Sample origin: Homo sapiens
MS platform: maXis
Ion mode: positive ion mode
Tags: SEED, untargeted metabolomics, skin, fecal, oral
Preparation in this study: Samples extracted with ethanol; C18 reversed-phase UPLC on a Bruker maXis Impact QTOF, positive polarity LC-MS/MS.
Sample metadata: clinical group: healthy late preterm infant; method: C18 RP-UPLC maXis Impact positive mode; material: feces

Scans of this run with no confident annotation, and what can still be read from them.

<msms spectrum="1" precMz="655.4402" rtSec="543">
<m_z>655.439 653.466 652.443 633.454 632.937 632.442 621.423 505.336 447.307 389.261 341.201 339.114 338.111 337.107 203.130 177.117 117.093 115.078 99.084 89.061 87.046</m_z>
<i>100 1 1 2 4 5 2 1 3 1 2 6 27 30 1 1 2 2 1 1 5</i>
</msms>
Low-mass fragments fit 115.078 C6H11O2+, 87.046 C4H7O2+. No formula scored well. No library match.

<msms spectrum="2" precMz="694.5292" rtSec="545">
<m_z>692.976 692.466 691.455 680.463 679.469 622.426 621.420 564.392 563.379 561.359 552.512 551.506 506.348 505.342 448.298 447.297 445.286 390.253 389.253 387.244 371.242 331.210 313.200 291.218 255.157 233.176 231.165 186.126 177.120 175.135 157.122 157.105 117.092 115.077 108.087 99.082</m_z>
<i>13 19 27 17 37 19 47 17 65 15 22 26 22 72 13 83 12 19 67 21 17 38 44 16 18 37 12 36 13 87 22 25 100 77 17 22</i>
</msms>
Ranked ion formulas (unconfirmed): C40H72NO8+ 0.18. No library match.

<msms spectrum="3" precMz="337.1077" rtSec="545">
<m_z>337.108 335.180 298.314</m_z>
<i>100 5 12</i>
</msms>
Tentative composition C18H18NaO5+. This scan alone may not settle the call.

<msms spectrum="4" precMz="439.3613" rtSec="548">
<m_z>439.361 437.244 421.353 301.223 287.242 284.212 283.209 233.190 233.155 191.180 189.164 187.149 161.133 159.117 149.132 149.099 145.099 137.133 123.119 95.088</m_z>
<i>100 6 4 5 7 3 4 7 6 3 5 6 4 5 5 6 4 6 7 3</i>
<ion>"C30H47O2+ precursor" "" "C30H45O+ (loss of H2O)" "" "" "" "C20H27O+ (loss of C10H20O)" "C16H25O+" "C15H21O2+" "C14H23+" "C14H21+" "C14H19+" "C12H17+" "C12H15+" "C11H17+" "" "" "C10H17+" "C9H15+" "C7H11+"</ion>
</msms>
Tentative composition C30H47O2+. Confidence 0.55.
Possible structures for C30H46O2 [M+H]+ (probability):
- CC1CCC2(C)CCC3(C)C(=CC(=O)C4C5(C)CCC(=O)C(C)(C)C5CCC43C)C2C1C (10%)
- Olean-12-ene-3,11-dione, CC1(C)CCC2(C)CCC3(C)C(=CC(=O)C4C5(C)CCC(=O)C(C)(C)C5CCC43C)C2C1 (3%)
- none of these (87%)

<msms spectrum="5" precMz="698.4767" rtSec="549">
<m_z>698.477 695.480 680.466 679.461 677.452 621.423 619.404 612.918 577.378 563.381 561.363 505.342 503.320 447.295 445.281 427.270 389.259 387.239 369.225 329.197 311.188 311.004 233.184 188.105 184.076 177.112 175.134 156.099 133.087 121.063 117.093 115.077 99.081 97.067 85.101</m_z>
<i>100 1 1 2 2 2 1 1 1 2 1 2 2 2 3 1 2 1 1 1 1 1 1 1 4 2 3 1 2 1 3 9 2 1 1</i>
<ion>"C38H69NO8P+ precursor" "" "C38H67NO7P+ (loss of H2O)" "" "" "" "" "" "" "" "C29H54O8P+ (loss of C9H15N)" "" "C26H48O7P+ (loss of C12H21NO)" "" "" "" "" "" "" "" "C17H27O5+" "" "" "" "" "" "C9H19O3+" "" "" "" "C6H13O2+" "C6H11O2+" "C6H11O+" "C6H9O+" "C6H13+"</ion>
</msms>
A weak lead: PC 30:4, C38H68NO8P, [M+H]+. Confidence 0.57.

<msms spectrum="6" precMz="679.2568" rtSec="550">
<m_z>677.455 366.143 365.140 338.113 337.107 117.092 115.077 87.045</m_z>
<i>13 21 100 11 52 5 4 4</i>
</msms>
Ranked ion formulas (unconfirmed): C33H43O15+ 0.17; C40H39O10+ 0.09; C31H44NaO15+ 0.09. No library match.

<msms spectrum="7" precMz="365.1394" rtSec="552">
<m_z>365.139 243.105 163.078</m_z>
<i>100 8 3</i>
<ion>"C20H22NaO5+ precursor" "C15H15O3+ (loss of C5H7NaO2)" "C10H11O2+"</ion>
</msms>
Tentative composition C20H22NaO5+. This scan alone may not settle the call. Confidence 0.86.
Possible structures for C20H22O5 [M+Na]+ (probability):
- 2-(2-benzoyloxypropoxy)propyl benzoate, CC(COC(=O)c1ccccc1)OCC(C)OC(=O)c1ccccc1 (22%)
- 3-(3-benzoyloxypropoxy)propyl benzoate, O=C(OCCCOCCCOC(=O)c1ccccc1)c1ccccc1 (12%)
- [2,2-bis(hydroxymethyl)-5-oxo-5-phenylpentyl] benzoate, O=C(CCC(CO)(CO)COC(=O)c1ccccc1)c1ccccc1 (8%)
- none of these (58%)

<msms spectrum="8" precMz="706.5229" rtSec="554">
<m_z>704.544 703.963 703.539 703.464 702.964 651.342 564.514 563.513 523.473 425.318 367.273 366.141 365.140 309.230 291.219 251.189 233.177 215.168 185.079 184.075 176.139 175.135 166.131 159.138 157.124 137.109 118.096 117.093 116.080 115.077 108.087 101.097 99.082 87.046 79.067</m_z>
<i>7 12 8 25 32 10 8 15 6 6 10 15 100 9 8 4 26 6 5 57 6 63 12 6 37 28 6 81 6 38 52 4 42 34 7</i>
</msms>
Low-mass fragments fit 137.109 C8H13N2+, 87.046 C4H7O2+. No formula scored well. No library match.
